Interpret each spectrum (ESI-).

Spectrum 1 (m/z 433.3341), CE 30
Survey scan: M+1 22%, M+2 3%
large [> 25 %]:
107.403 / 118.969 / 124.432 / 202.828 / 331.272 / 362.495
Best ion formula, uncertain: C27H45O4-. A better scan would help confirm this. Much of the strong signal is not assigned to this ion. RT = 11.7 min

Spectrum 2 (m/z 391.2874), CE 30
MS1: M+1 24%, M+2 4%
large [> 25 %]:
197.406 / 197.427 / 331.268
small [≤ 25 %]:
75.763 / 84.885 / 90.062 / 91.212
Best ion formula, uncertain: C24H39O4-. A better scan would help confirm this. Much of the strong signal is not assigned to this ion. RT = 11.8 min

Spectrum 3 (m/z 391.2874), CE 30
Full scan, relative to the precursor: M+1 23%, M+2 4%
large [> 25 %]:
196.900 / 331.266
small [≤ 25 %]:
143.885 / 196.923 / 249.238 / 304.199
Best ion formula, uncertain: C24H39O4-. Much of the strong signal is not assigned to this ion. RT = 11.8 min

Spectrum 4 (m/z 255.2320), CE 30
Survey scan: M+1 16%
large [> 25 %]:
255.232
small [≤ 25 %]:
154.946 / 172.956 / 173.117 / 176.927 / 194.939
Best ion formula, uncertain: C16H31O2-. RT = 11.8 min

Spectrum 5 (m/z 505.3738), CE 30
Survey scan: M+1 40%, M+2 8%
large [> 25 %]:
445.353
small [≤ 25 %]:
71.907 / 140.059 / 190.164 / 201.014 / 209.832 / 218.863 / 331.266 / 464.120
Composition C27H53O8-; not identified further. A better scan would help confirm this. RT = 11.9 min.
Peaks: 445.353: C25H49O6- (loss of C2H4O2)

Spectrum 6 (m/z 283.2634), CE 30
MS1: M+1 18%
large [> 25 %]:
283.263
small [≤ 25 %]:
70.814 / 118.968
Composition C18H35O2-; not identified further. A better scan would help confirm this. RT = 11.9 min

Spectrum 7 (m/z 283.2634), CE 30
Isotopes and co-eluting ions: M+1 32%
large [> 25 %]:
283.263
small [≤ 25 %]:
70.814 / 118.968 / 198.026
Composition C18H35O2-; not identified further. A better scan would help confirm this. RT = 11.9 min

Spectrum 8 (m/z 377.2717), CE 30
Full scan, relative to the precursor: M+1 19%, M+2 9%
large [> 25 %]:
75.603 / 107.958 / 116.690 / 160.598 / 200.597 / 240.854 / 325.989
Best ion formula, uncertain: C23H37O4-. Much of the strong signal is not assigned to this ion. RT = 12.1 min

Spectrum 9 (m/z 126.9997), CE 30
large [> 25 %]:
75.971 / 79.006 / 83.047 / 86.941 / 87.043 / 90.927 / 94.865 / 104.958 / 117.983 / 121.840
Likely inorganic or metal-containing ion. RT = 12.1 min

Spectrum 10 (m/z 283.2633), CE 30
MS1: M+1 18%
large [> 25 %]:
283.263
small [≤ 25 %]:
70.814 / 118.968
Composition C18H35O2-; not identified further. A better scan would help confirm this. RT = 12.1 min

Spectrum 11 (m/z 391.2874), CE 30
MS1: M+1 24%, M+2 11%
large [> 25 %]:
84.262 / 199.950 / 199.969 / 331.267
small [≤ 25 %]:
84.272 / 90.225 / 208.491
Best ion formula, uncertain: C24H39O4-. Much of the strong signal is not assigned to this ion. RT = 12.2 min

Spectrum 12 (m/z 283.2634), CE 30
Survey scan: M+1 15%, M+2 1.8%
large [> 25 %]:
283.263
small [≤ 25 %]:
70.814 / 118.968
Composition C18H35O2-; not identified further. A better scan would help confirm this. RT = 12.2 min

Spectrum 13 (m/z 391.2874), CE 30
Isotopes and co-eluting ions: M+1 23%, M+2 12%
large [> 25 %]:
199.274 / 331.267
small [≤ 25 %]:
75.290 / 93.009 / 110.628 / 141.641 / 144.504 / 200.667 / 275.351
Best ion formula, uncertain: C24H39O4-. A better scan would help confirm this. Much of the strong signal is not assigned to this ion. RT = 12.3 min

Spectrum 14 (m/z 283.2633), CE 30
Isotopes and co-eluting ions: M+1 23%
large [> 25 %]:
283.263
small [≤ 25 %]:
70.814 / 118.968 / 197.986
Composition C18H35O2-; not identified further. A better scan would help confirm this. RT = 12.4 min

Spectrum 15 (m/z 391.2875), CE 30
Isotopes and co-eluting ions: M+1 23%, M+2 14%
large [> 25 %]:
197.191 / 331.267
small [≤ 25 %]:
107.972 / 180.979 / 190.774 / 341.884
Best ion formula, uncertain: C24H39O4-. A better scan would help confirm this. RT = 12.4 min

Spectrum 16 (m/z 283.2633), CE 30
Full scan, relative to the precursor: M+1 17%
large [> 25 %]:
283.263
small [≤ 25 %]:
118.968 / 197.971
Composition C18H35O2-; not identified further. A better scan would help confirm this. RT = 12.4 min

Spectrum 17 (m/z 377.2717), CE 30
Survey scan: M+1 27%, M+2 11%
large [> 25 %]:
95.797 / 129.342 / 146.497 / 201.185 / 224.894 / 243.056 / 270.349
Best ion formula, uncertain: C23H37O4-. Much of the strong signal is not assigned to this ion. RT = 12.4 min

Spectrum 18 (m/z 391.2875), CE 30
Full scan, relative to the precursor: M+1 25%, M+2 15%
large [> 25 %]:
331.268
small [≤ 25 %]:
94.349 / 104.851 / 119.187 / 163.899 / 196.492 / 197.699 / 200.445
Best ion formula, uncertain: C24H39O4-. A better scan would help confirm this. Much of the strong signal is not assigned to this ion. RT = 12.4 min

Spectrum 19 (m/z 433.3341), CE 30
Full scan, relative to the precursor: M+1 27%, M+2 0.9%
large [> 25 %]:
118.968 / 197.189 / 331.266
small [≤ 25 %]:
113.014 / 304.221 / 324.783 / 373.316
Best ion formula, uncertain: C27H45O4-. A better scan would help confirm this. RT = 12.4 min

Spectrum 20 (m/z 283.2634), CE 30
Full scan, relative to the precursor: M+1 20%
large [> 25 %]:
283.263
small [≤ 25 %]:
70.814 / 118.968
Composition C18H35O2-; not identified further. A better scan would help confirm this. RT = 12.5 min

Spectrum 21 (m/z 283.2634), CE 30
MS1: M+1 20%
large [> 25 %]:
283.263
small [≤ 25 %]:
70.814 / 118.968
Composition C18H35O2-; not identified further. A better scan would help confirm this. RT = 12.5 min

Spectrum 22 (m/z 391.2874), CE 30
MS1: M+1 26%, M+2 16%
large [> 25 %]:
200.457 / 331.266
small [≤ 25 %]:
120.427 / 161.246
Best ion formula, uncertain: C24H39O4-. A better scan would help confirm this. RT = 12.5 min.
Peaks: 331.266: C22H35O2- (loss of C2H4O2)

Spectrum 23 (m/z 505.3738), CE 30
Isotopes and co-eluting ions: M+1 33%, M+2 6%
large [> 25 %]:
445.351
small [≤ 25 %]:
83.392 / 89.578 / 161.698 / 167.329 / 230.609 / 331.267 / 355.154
Best ion formula, uncertain: C27H53O8-. A better scan would help confirm this. RT = 12.7 min

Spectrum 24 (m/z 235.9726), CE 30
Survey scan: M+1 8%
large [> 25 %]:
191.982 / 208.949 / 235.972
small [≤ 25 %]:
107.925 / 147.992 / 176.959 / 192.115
Likely inorganic or metal-containing ion. RT = 12.7 min

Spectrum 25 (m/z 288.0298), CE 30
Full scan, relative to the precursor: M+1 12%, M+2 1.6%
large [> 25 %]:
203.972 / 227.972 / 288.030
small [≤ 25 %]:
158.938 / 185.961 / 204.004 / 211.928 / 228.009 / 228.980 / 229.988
Likely inorganic or metal-containing ion. RT = 12.7 min

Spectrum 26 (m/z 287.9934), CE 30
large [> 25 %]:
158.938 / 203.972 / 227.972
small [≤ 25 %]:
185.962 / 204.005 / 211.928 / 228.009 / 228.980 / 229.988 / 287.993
Likely inorganic or metal-containing ion. The spectrum may be mixed. RT = 12.7 min

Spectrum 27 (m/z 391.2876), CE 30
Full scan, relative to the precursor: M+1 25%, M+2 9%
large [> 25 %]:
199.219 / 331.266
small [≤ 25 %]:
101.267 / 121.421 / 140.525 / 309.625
Best ion formula, uncertain: C24H39O4-. A better scan would help confirm this. Much of the strong signal is not assigned to this ion. RT = 12.7 min

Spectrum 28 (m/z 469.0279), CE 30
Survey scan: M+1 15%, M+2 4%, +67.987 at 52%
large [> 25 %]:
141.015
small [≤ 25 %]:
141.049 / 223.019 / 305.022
Probably not a sample metabolite as such: salt cluster ion, C12H18O12Na5-. RT = 12.7 min

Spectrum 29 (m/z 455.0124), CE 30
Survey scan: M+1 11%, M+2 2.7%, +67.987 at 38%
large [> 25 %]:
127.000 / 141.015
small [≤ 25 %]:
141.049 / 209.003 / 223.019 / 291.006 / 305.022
Probably not a sample metabolite as such: magnesium adduct ion, MgC16H15O12S-. RT = 12.7 min

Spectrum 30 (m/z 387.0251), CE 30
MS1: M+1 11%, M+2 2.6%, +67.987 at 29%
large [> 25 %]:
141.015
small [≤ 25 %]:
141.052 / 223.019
Probably not a sample metabolite as such: salt cluster ion, C10H15O10Na4-. RT = 12.7 min

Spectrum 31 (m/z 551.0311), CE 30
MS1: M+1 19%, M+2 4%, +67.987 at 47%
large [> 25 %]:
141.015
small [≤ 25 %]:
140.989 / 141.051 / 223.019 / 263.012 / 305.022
Probably not a sample metabolite as such: salt cluster ion, C14H21O14Na6-. RT = 12.7 min

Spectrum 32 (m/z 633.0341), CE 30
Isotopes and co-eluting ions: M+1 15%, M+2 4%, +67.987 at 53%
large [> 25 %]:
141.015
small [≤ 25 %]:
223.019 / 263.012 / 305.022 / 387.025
Probably not a sample metabolite as such: salt cluster ion, C16H24O16Na7-. RT = 12.7 min

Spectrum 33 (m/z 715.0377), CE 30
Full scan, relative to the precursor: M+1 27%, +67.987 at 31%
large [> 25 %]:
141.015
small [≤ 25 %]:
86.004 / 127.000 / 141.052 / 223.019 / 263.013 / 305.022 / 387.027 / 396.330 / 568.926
Probably not a sample metabolite as such: salt cluster ion, C18H27O18Na8-. RT = 12.7 min

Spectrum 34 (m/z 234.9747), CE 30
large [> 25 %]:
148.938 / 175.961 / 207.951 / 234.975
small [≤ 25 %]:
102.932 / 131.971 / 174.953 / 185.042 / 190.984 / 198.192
Likely inorganic or metal-containing ion. RT = 12.7 min

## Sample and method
Species: Homo sapiens
MS platform: Thermo Q Exactive Plus Orbitrap
Time: time point 19
Method: CSH, negative mode
Material: jejunum lumen supernatant
Run details: factor: Time point 19
Project: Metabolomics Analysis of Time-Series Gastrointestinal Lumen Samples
